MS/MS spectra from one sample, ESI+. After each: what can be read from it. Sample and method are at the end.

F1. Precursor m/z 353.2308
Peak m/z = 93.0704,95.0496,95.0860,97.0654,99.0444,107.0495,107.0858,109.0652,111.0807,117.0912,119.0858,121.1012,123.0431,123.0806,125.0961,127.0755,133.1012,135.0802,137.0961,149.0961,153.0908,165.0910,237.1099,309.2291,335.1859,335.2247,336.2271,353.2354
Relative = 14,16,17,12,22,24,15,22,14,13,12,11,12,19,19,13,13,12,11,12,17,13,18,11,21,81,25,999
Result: Fragments with one fitting formula: 119.0858 C9H11+, 109.0652 C7H9O+, 107.0858 C8H11+, 107.0495 C7H7O+, 99.0444 C5H7O2+, 97.0654 C6H9O+, 95.0860 C7H11+, 95.0496 C6H7O+, 93.0704 C7H9+. Observed at 2.9 min.

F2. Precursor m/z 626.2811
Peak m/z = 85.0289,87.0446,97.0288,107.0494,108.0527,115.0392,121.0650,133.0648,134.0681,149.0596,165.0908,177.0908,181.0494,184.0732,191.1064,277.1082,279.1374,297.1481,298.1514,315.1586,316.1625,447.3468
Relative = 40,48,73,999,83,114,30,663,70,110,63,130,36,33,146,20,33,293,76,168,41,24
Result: Tentatively O=C(CCc1ccc(O)cc1)CC(CCc1ccc(O)cc1)OC1OCC(O)C(OC2OC(CO)C(O)C(O)C2O)C1O or a related isomer (C30H40O13, [M+NH4]+). Likely class: Diarylheptanoids. Estimated probability 0.53. Observed at 2.8 min.
Ranked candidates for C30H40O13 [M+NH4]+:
  O=C(CCc1ccc(O)cc1)CC(CCc1ccc(O)cc1)OC1OC(CO)C(O)C(O)C1OC1OCC(O)(CO)C1O, p=0.05
  O=C(CCc1ccc(O)cc1)CC(CCc1ccc(O)cc1)OC1OC(COC2OC(CO)C(O)C2O)C(O)C(O)C1O, p=0.04
  O=C(CCc1ccc(O)cc1)CC(CCc1ccc(O)cc1)OC1OC(COC2OCC(O)(CO)C2O)C(O)C(O)C1O, p=0.04
  O=C(CCc1ccc(O)cc1)CC(CCc1ccc(O)cc1)OC1OCC(O)C(OC2OC(CO)C(O)C(O)C2O)C1O, p=0.03
  none of these, p=0.84
Peak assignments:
  315.1586 = C19H23O4+
  297.1481 = C19H21O3+
  191.1064 = C12H15O2+
  177.0908 = C11H13O2+
  165.0908 = C10H13O2+
  149.0596 = C9H9O2+
  133.0648 = C9H9O+
  115.0392 = C5H7O3+
  107.0494 = C7H7O+
  97.0288 = C5H5O2+
  87.0446 = C4H7O2+

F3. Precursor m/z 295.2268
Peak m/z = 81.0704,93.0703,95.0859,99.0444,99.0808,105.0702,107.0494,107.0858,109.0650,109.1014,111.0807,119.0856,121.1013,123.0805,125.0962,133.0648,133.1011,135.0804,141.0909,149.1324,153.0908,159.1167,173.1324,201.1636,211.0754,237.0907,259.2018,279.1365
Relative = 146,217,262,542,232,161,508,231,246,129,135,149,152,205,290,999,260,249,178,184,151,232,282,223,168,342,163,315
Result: Likely formula C18H30O3 ([M+H]+, ion C18H31O3+). Estimated probability 0.87. Observed at 2.9 min.
Peak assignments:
  201.1636 = C15H21+ (loss of C3H10O3)
  159.1167 = C12H15+ (loss of C6H16O3)
  149.1324 = C11H17+ (loss of C7H14O3)
  141.0909 = C8H13O2+ (loss of C10H18O)
  133.0648 = C9H9O+ (loss of C9H22O2)
  119.0856 = C9H11+ (loss of C9H20O3)
  111.0807 = C7H11O+ (loss of C11H20O2)
  109.1014 = C8H13+ (loss of C10H18O3)
  109.0650 = C7H9O+ (loss of C11H22O2)
  107.0858 = C8H11+ (loss of C10H20O3)
  107.0494 = C7H7O+ (loss of C11H24O2)
  105.0702 = C8H9+ (loss of C10H22O3)
  99.0808 = C6H11O+ (loss of C12H20O2)
  99.0444 = C5H7O2+ (loss of C13H24O)
  95.0859 = C7H11+
  93.0703 = C7H9+
  81.0704 = C6H9+

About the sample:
Source given for the study: drinking fountain
Acquired on: Q Exactive
Preparation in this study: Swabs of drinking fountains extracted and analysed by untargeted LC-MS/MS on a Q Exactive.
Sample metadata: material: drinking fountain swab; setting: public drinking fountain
Title: Wide MS Course Human Habitat Group 5
